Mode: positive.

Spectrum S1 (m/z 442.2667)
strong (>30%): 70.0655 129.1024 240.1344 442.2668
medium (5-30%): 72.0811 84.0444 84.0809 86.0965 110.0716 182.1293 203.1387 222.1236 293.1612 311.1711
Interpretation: Likely formula C20H35N5O6 ([M+H]+, ion C20H36N5O6+). Confidence 0.83. RT = 2.4 min.
Assigned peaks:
  442.2668: precursor
  311.1711: C14H23N4O4+ (C6H13NO2 lost)
  293.1612: C14H21N4O3+ (C6H15NO3 lost)
  240.1344: C11H18N3O3+
  222.1236: C11H16N3O2+
  203.1387: C9H19N2O3+
  182.1293: C9H16N3O+
  129.1024: C6H13N2O+
  110.0716: C5H8N3+
  86.0965: C5H12N+
  84.0809: C5H10N+
  84.0444: C4H6NO+
  72.0811: C4H10N+
  70.0655: C4H8N+

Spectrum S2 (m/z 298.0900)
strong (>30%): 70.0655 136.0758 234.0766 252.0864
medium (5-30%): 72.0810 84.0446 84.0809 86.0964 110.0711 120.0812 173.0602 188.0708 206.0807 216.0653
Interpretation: Fragments with one fitting formula: 136.0758 C8H10NO+, 120.0812 C8H10N+, 110.0711 C5H8N3+, 86.0964 C5H12N+, 84.0809 C5H10N+, 84.0446 C4H6NO+, 72.0810 C4H10N+, 70.0655 C4H8N+. RT = 2.4 min

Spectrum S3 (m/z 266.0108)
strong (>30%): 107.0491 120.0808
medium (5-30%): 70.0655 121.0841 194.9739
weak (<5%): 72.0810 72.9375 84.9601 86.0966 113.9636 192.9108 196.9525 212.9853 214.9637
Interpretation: Fragments with one fitting formula: 107.0491 C7H7O+. RT = 2.6 min

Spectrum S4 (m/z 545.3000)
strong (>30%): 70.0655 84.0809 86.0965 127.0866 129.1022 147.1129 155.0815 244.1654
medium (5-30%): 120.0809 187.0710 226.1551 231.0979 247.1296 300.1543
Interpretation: Fragments with one fitting formula: 155.0815 C7H11N2O2+, 147.1129 C6H15N2O2+, 129.1022 C6H13N2O+, 127.0866 C6H11N2O+, 120.0809 C8H10N+, 86.0965 C5H12N+, 84.0809 C5H10N+, 70.0655 C4H8N+. Candidate ion formulas, none certain: C25H45N4O7S+ 0.19. RT = 3.0 min

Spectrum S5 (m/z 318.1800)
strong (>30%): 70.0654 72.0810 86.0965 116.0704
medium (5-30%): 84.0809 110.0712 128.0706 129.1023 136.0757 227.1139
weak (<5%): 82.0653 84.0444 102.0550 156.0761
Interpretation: Fragments with one fitting formula: 136.0757 C8H10NO+, 129.1023 C6H13N2O+, 128.0706 C6H10NO2+, 116.0704 C5H10NO2+, 110.0712 C5H8N3+, 86.0965 C5H12N+, 84.0809 C5H10N+, 72.0810 C4H10N+, 70.0654 C4H8N+. Candidate ion formulas, none certain: C17H24N3O3+ 0.08. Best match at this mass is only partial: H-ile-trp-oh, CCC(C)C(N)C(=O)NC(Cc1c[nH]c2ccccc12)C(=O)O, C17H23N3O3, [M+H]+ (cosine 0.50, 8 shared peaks). RT = 3.0 min

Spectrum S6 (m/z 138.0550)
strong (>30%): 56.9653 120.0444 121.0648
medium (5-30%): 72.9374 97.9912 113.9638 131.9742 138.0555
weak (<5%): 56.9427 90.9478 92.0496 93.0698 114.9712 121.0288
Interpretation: Ion formula C7H8NO2+; adduct and structure open. Much of the strong signal is not assigned to this ion. RT = 3.1 min

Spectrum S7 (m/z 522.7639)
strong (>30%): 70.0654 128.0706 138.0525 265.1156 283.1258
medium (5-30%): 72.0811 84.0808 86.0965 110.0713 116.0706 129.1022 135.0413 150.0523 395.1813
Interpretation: Fragments with one fitting formula: 129.1022 C6H13N2O+, 128.0706 C6H10NO2+, 116.0706 C5H10NO2+, 110.0713 C5H8N3+, 86.0965 C5H12N+, 84.0808 C5H10N+, 72.0811 C4H10N+, 70.0654 C4H8N+. RT = 3.2 min

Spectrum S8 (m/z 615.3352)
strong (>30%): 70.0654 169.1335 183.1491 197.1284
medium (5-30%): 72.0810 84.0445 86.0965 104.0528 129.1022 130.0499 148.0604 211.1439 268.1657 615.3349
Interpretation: Fragments with one fitting formula: 169.1335 C9H17N2O+, 130.0499 C5H8NO3+, 129.1022 C6H13N2O+, 86.0965 C5H12N+, 84.0445 C4H6NO+, 72.0810 C4H10N+, 70.0654 C4H8N+. Candidate ion formulas, none certain: C27H47N6O10+ 0.23. RT = 3.5 min

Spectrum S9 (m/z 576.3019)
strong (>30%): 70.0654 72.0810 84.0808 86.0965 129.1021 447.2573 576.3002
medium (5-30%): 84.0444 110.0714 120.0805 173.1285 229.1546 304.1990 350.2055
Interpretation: Tentative composition C28H42N5O8+. Another ion of the same compound would help confirm this. Confidence 0.63. RT = 3.8 min.
Assigned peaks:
  576.3002: precursor
  447.2573: C20H37N3O8+•
  229.1546: C11H21N2O3+
  173.1285: C8H17N2O2+
  129.1021: C6H13N2O+
  120.0805: C8H10N+
  110.0714: C5H8N3+
  86.0965: C5H12N+
  84.0808: C5H10N+
  84.0444: C4H6NO+
  72.0810: C4H10N+
  70.0654: C4H8N+

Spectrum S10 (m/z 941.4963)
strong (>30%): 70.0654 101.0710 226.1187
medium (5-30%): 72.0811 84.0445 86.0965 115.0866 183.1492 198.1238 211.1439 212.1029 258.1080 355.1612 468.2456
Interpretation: Fragments with one fitting formula: 115.0866 C5H11N2O+, 101.0710 C4H9N2O+, 86.0965 C5H12N+, 84.0445 C4H6NO+, 72.0811 C4H10N+, 70.0654 C4H8N+. RT = 3.9 min

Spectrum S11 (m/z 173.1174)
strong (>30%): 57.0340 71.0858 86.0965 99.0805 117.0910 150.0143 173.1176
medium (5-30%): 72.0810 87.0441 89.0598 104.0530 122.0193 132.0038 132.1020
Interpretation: Fragments with one fitting formula: 132.1020 C6H14NO2+, 117.0910 C6H13O2+, 99.0805 C6H11O+, 89.0598 C4H9O2+, 87.0441 C4H7O2+, 71.0858 C5H11+, 57.0340 C3H5O+. RT = 4.6 min

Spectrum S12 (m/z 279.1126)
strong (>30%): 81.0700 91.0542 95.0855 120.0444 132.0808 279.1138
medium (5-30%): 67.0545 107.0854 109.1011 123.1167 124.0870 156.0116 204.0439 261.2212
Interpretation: [M+H]+ of C17H14N2O2; a weak lead is 3-benzylidene-4-methyl-1H-1,4-benzodiazepine-2,5-dione, CN1C(=O)c2ccccc2NC(=O)C1=Cc1ccccc1 or something close to it. Confidence 0.56. RT = 5.4 min.
Chance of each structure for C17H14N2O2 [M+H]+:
  3-benzylidene-4-methyl-1H-1,4-benzodiazepine-2,5-dione, CN1C(=O)c2ccccc2NC(=O)C1=Cc1ccccc1, p=45%
  not listed, p=55%
Assigned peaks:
  279.1138: precursor
  132.0808: C9H10N+ (C8H5NO2 lost)
  120.0444: C7H6NO+ (C10H9NO lost)
  91.0542: C7H7+ (C10H8N2O2 lost)
  81.0700: C6H9+ (C11H6N2O2 lost)
  67.0545: C5H7+

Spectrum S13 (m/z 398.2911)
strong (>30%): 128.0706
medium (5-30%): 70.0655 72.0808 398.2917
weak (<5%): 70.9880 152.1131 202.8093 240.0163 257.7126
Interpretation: Fragments with one fitting formula: 128.0706 C6H10NO2+, 72.0808 C4H10N+, 70.0655 C4H8N+. Candidate ion formulas, none certain: C22H40NO5+ 0.33. RT = 5.6 min

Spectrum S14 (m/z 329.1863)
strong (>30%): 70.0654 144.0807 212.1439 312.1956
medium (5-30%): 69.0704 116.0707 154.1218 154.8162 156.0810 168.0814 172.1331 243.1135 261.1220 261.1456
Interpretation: Tentative composition C19H25N2O3+. Confidence 0.51. RT = 5.7 min.
Assigned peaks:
  243.1135: C14H15N2O2+ (C5H10O lost)
  212.1439: C15H18N+ (C4H7NO3 lost)
  172.1331: C9H18NO2+ (C10H7NO lost)
  168.0814: C12H10N+ (C7H15NO3 lost)
  156.0810: C11H10N+ (C8H15NO3 lost)
  154.1218: C9H16NO+ (C10H9NO2 lost)
  144.0807: C10H10N+ (C9H15NO3 lost)
  116.0707: C5H10NO2+
  70.0654: C4H8N+
  69.0704: C5H9+

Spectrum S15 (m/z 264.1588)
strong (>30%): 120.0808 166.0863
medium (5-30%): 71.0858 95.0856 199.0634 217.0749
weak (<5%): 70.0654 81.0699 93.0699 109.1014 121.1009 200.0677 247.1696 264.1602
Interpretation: [M+H]+ of C15H21NO3; best candidate, uncertain: Phe-C6:0, CCCCCC(=O)NC(Cc1ccccc1)C(=O)O. Likely class: Carboxylic acids and derivatives. Confidence 0.56. RT = 5.7 min.
Chance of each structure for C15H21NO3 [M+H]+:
  Phe-C6:0, CCCCCC(=O)NC(Cc1ccccc1)C(=O)O, p=56%
  2-(4-methylpentanoylamino)-3-phenylpropanoic acid, CC(C)CCC(=O)NC(Cc1ccccc1)C(=O)O, p=6%
  not listed, p=38%
Assigned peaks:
  264.1602: precursor
  166.0863: C9H12NO2+ (C6H10O lost)
  120.0808: C8H10N+ (C7H12O3 lost)
  95.0856: C7H11+ (C8H11NO3 lost)
  81.0699: C6H9+ (C9H13NO3 lost)
  71.0858: C5H11+ (C10H11NO3 lost)
  70.0654: C4H8N+ (C11H14O3 lost)

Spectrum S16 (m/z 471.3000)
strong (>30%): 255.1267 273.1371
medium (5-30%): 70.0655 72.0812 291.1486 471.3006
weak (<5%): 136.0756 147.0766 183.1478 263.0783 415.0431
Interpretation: Fragments with one fitting formula: 72.0812 C4H10N+, 70.0655 C4H8N+. RT = 5.7 min

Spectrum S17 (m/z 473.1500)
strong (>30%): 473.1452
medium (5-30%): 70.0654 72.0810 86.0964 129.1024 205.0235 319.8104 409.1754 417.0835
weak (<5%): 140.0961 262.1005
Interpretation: Fragments with one fitting formula: 129.1024 C6H13N2O+, 86.0964 C5H12N+, 72.0810 C4H10N+, 70.0654 C4H8N+. RT = 5.9 min

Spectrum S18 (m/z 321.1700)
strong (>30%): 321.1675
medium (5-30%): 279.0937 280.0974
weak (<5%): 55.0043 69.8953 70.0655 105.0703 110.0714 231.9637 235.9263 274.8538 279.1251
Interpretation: Fragments with one fitting formula: 110.0714 C5H8N3+, 105.0703 C8H9+, 70.0655 C4H8N+. RT = 5.9 min

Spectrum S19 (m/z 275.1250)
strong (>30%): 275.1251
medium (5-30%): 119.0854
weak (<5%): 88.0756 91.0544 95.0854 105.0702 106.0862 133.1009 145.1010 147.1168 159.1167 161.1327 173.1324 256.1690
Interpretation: Fragments with one fitting formula: 173.1324 C13H17+, 161.1327 C12H17+, 159.1167 C12H15+, 147.1168 C11H15+, 145.1010 C11H13+, 133.1009 C10H13+, 119.0854 C9H11+, 106.0862 C4H12NO2+, 105.0702 C8H9+, 95.0854 C7H11+, 91.0544 C7H7+, 88.0756 C4H10NO+. RT = 6.0 min

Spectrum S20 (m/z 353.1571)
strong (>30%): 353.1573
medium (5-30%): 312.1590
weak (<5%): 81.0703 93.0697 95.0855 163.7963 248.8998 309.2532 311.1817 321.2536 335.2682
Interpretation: Fragments with one fitting formula: 95.0855 C7H11+, 93.0697 C7H9+, 81.0703 C6H9+. RT = 6.0 min

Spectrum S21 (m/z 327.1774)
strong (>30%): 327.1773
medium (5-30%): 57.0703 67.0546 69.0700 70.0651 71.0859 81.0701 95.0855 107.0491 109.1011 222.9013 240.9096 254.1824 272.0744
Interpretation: Fragments with one fitting formula: 109.1011 C8H13+, 107.0491 C7H7O+, 95.0855 C7H11+, 81.0701 C6H9+, 71.0859 C5H11+, 70.0651 C4H8N+, 69.0700 C5H9+, 67.0546 C5H7+, 57.0703 C4H9+. RT = 6.1 min

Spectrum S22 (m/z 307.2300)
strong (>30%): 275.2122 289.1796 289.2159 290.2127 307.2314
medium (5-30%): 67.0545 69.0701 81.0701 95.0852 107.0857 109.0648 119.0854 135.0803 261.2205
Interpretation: Fragments with one fitting formula: 107.0857 C8H11+, 95.0852 C7H11+, 81.0701 C6H9+, 69.0701 C5H9+, 67.0545 C5H7+. RT = 6.1 min

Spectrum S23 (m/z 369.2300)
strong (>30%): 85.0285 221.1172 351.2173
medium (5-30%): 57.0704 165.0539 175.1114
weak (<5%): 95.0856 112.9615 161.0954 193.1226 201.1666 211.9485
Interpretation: Fragments with one fitting formula: 85.0285 C4H5O2+, 57.0704 C4H9+. RT = 6.2 min

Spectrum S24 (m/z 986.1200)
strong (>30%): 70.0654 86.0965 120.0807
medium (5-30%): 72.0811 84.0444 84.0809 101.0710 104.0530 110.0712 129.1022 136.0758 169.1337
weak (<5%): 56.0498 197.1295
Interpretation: Fragments with one fitting formula: 169.1337 C9H17N2O+, 136.0758 C8H10NO+, 129.1022 C6H13N2O+, 120.0807 C8H10N+, 110.0712 C5H8N3+, 101.0710 C4H9N2O+, 86.0965 C5H12N+, 84.0809 C5H10N+, 84.0444 C4H6NO+, 72.0811 C4H10N+, 70.0654 C4H8N+. RT = 6.3 min

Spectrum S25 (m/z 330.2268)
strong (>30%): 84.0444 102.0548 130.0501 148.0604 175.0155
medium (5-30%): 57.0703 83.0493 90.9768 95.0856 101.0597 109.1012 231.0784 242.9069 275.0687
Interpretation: Likely glutamate dodecanoic acid, CCCCCCCCCCCC(=O)NC(CCC(=O)O)C(=O)O or a close isomer (C17H31NO5, [M+H]+). Likely class: Carboxylic acids and derivatives. Confidence 0.87. RT = 6.5 min.
Chance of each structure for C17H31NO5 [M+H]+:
  glutamate dodecanoic acid, CCCCCCCCCCCC(=O)NC(CCC(=O)O)C(=O)O, p=87%
  not listed, p=13%
Assigned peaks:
  148.0604: C5H10NO4+ (C12H22O lost)
  130.0501: C5H8NO3+
  109.1012: C8H13+
  102.0548: C4H8NO2+
  101.0597: C5H9O2+
  95.0856: C7H11+
  84.0444: C4H6NO+
  83.0493: C5H7O+
  57.0703: C4H9+

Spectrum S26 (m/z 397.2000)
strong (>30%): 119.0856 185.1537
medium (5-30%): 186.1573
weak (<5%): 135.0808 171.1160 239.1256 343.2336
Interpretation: Tentative composition C24H29O5+. Confidence 0.74. RT = 6.6 min.
Chance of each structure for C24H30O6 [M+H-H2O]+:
  Austinoneol, C=C1C2(C)CC3=C(C)C4(C=CC(=O)OC4(C)C)CCC3(C)C1(C(=O)OC)C(=O)C2O, p=10%
  not listed, p=90%
Assigned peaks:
  185.1537: C11H21O2+
  119.0856: C9H11+

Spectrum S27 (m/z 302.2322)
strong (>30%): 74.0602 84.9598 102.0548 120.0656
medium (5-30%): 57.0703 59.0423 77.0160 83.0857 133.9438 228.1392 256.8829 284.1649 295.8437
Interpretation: Tentative composition C16H32NO4+. Another ion of the same compound would help confirm this. Confidence 0.58. RT = 6.6 min.
Assigned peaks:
  120.0656: C4H10NO3+ (C12H22O lost)
  102.0548: C4H8NO2+
  83.0857: C6H11+
  74.0602: C3H8NO+
  57.0703: C4H9+

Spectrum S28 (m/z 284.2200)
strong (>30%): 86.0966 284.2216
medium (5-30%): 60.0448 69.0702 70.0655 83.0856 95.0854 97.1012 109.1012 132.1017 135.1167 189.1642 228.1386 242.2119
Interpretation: Fragments with one fitting formula: 135.1167 C10H15+, 132.1017 C6H14NO2+, 95.0854 C7H11+, 86.0966 C5H12N+, 83.0856 C6H11+, 70.0655 C4H8N+, 69.0702 C5H9+, 60.0448 C2H6NO+. RT = 6.6 min

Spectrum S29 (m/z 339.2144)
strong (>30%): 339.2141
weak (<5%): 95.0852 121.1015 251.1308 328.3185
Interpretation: Tentative composition C17H32NaO5+. Another ion of the same compound would help confirm this. Confidence 0.55. RT = 6.6 min.
Assigned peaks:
  339.2141: precursor
  121.1015: C9H13+
  95.0852: C7H11+

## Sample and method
Source: Escherichia coli
Acquired on: Q Exactive
Preparation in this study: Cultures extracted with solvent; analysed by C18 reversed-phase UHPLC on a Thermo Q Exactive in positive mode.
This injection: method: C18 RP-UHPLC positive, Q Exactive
Data set: cheese cultures - Jan 2018
